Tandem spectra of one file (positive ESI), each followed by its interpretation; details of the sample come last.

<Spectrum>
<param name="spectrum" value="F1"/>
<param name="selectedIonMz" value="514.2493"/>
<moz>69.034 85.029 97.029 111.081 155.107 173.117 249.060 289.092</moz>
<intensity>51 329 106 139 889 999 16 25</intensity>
<ion>"C4H5O+" "C4H5O2+" "C5H5O2+" "C7H11O+" "C9H15O2+" "C9H17O3+" "" ""</ion>
</Spectrum>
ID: Tentative composition C21H40NO13+. Estimated probability 0.68.
Chance of each structure for C21H36O13 [M+NH4]+: CC(CCC=CC(=O)OC1OC(CO)C(O)C(O)C1O)CCOC1OC(CO)C(O)C(O)C1O 0.11; something else 0.89

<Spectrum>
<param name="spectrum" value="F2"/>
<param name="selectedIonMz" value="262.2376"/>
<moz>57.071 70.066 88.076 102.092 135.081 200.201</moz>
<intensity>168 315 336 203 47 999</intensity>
<ion>"C4H9+" "C4H8N+" "C4H10NO+" "C5H12NO+" "" "C12H26NO+ (loss of C2H6O2)"</ion>
</Spectrum>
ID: Tentatively 2-[2-(2-hydroxyethoxy)ethyl-octylamino]ethanol, CCCCCCCCN(CCO)CCOCCO (C14H31NO3, [M+H]+). Likely class: Organonitrogen compounds. Estimated probability 0.70.
Chance of each structure for C14H31NO3 [M+H]+: 2-[2-(2-hydroxyethoxy)ethyl-octylamino]ethanol, CCCCCCCCN(CCO)CCOCCO 0.70; something else 0.30

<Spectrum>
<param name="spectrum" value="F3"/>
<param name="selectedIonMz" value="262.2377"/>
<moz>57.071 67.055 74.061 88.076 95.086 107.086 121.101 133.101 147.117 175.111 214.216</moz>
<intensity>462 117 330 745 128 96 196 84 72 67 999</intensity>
<ion>"C4H9+" "C5H7+" "C3H8NO+" "C4H10NO+" "C7H11+" "C8H11+" "C9H13+" "C10H13+" "" "" "C13H28NO+ (loss of CH4O2)"</ion>
</Spectrum>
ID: C14H32NO3+; most likely C14H31NO3 as [M+H]+. No structure assigned. Estimated probability 0.74.

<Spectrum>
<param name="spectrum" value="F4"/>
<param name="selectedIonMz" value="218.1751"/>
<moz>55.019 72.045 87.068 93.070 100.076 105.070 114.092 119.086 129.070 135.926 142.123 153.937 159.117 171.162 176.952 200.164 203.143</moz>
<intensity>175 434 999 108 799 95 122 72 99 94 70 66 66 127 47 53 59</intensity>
<ion>"C3H3O+" "C3H6NO+" "" "C7H9+" "C5H10NO+" "C8H9+" "C6H12NO+" "C9H11+ (loss of C2H13NO3)" "" "" "C8H16NO+ (loss of C3H8O2)" "" "" "" "" "C11H22NO2+ (loss of H2O)" ""</ion>
</Spectrum>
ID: Tentative composition C11H24NO3+. Estimated probability 0.82.

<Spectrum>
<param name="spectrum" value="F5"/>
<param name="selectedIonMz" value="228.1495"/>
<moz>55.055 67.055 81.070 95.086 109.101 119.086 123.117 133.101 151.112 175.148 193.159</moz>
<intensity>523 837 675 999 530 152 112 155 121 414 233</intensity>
<ion>"C4H7+" "C5H7+" "C6H9+" "C7H11+" "C8H13+" "C9H11+" "C9H15+" "C10H13+ (loss of C4H5N3)" "" "" ""</ion>
</Spectrum>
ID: Tentative composition C14H18N3+. Estimated probability 0.59.

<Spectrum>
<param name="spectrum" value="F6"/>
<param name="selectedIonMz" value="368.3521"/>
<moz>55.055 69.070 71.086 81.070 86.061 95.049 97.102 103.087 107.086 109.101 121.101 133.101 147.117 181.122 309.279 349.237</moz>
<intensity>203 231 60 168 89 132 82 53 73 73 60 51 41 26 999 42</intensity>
<ion>"C4H7+" "C5H9+" "C5H11+" "C6H9+" "C4H8NO+" "C6H7O+" "C7H13+" "" "C8H11+" "C8H13+" "C9H13+" "C10H13+" "C11H15+" "" "C20H37O2+ (loss of C3H9N)" ""</ion>
</Spectrum>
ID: Tentative composition C23H46NO2+. Estimated probability 0.61.

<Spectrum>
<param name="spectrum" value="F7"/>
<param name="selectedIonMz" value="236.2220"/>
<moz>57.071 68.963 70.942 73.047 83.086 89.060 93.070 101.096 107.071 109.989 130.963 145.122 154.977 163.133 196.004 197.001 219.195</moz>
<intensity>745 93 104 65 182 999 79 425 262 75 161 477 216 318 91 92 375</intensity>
<ion>"C4H9+ (*CCCC)" "" "" "" "C6H11+" "" "C7H9+" "C6H13O+ (*CCOCCCC)" "C4H11O3+" "" "" "" "" "C8H19O3+ (*OCCOCCOCCCC)" "" "" "C12H27O3+ (loss of NH3)"</ion>
</Spectrum>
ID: [M+NH4]+ of C12H26O3, probably 1-[2-(2-butoxyethoxy)ethoxy]butane, CCCCOCCOCCOCCCC. Estimated probability 0.77.
Chance of each structure for C12H26O3 [M+NH4]+: 1-[2-(2-butoxyethoxy)ethoxy]butane, CCCCOCCOCCOCCCC 0.77; something else 0.23

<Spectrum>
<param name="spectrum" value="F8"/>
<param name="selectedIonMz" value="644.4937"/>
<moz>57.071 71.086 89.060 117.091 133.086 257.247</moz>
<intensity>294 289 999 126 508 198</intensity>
<ion>"C4H9+" "C5H11+" "C4H9O2+" "C6H13O2+" "C6H13O3+" "C16H33O2+"</ion>
</Spectrum>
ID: Tentatively CCCCCCCCCCCCOCCOCCOCCOCCOCCOCCOCCOCCOCCOCCO or a related isomer (C32H66O11, [M+NH4]+). Estimated probability 0.67.
Chance of each structure for C32H66O11 [M+NH4]+: CCCCCCCCCCCCOCCOCCOCCOCCOCCOCCOCCOCCOCCOCCO 0.67; something else 0.33

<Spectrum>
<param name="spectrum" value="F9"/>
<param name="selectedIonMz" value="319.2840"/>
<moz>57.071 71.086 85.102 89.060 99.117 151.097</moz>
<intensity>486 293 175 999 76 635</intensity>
<ion>"C4H9+" "C5H11+" "C6H13+" "" "C7H15+" "C6H15O4+"</ion>
</Spectrum>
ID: Likely Triethylene Glycol Monododecyl Ether, CCCCCCCCCCCCOCCOCCOCCO or a close isomer (C18H38O4, [M+H]+). Likely class: Organooxygen compounds. Estimated probability 0.76.
Chance of each structure for C18H38O4 [M+H]+: Triethylene Glycol Monododecyl Ether, CCCCCCCCCCCCOCCOCCOCCO 0.76; something else 0.24

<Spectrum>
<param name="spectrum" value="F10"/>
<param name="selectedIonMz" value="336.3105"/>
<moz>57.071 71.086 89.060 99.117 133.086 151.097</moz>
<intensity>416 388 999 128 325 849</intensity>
<ion>"C4H9+" "C5H11+" "" "C7H15+" "" "C6H15O4+"</ion>
</Spectrum>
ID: Likely Triethylene Glycol Monododecyl Ether, CCCCCCCCCCCCOCCOCCOCCO or a close isomer (C18H38O4, [M+NH4]+). Likely class: Organooxygen compounds. Estimated probability 0.75.
Chance of each structure for C18H38O4 [M+NH4]+: Triethylene Glycol Monododecyl Ether, CCCCCCCCCCCCOCCOCCOCCO 0.75; 2-[2-(2-dodecan-2-yloxyethoxy)ethoxy]ethanol, CCCCCCCCCCC(C)OCCOCCOCCO 0.05; 2-[2-(2-dodecan-3-yloxyethoxy)ethoxy]ethanol, CCCCCCCCCC(CC)OCCOCCOCCO 0.04; something else 0.16

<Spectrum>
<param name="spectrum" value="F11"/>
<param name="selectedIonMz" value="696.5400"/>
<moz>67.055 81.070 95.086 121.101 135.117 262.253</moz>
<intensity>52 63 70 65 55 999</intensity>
<ion>"C5H7+" "C6H9+" "C7H11+" "C9H13+" "C10H15+" "C18H32N+"</ion>
</Spectrum>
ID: Likely the lipid HexCer 34:3;O2 (C40H73NO8, [M+H]+). Estimated probability 0.82.

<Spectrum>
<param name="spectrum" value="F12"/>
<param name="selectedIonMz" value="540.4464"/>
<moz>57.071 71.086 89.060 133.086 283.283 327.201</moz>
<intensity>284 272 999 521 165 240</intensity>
<ion>"C4H9+" "C5H11+" "" "" "" "C14H31O8+"</ion>
</Spectrum>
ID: Tentatively CCCCCCCCCCCCCCOCCOCCOCCOCCOCCOCCOCCO or a related isomer (C28H58O8, [M+NH4]+). Likely class: Organooxygen compounds. Estimated probability 0.60.
Chance of each structure for C28H58O8 [M+NH4]+: CCCCCCCCCCCCCCOCCOCCOCCOCCOCCOCCOCCO 0.60; something else 0.40

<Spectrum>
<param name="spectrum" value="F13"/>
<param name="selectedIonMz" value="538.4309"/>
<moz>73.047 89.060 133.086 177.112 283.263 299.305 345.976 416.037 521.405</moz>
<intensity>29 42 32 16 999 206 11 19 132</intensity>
<ion>"" "" "" "" "C18H35O2+" "" "" "" "C28H57O8+ (loss of NH3)"</ion>
</Spectrum>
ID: Tentatively CCCCCCCCCCCCCCCC(=O)OCCOCCOCCOCCOCCOCCO or a related isomer (C28H56O8, [M+NH4]+). Likely class: Fatty Acyls. Estimated probability 0.63.
Chance of each structure for C28H56O8 [M+NH4]+: CCCCCCCCCCCCCCCC(=O)OCCOCCOCCOCCOCCOCCO 0.63; something else 0.37
